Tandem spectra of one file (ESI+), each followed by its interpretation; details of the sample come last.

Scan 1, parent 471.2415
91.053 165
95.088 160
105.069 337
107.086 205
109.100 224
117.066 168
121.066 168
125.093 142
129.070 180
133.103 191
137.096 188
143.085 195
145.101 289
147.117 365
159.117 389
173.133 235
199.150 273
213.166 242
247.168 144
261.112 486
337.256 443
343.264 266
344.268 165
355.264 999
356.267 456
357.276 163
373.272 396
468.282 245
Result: Composition C24H39O7S+; not identified further. Retention 252 s.

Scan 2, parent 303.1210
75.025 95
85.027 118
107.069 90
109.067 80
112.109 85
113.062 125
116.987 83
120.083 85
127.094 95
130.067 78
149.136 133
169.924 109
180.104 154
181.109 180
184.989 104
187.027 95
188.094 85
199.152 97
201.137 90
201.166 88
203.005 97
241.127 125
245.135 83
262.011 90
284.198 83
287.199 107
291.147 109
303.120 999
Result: Ion formula probably C15H20NaO5+. A better scan would help confirm this. Retention 260 s.

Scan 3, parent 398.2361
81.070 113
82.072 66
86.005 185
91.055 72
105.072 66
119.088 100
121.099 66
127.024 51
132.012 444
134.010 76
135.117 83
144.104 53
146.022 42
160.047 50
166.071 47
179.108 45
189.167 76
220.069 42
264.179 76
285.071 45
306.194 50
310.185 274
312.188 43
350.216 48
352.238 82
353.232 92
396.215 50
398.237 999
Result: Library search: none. No confident formula. By mass alone: 135.117 C10H15+, 91.055 C7H7+, 81.070 C6H9+. Possible markers: 91.055 (benzyl or tropylium). Retention 263 s.

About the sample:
Source: Homo sapiens
MS platform: maXis
Clinical group: rotavirus vaccine non-responder
Extract: ethanol extraction
Material: stool
Recent antibiotic use: <6 months
Data set: CMI - UVA Fecal Metabolomics 10.11.2018
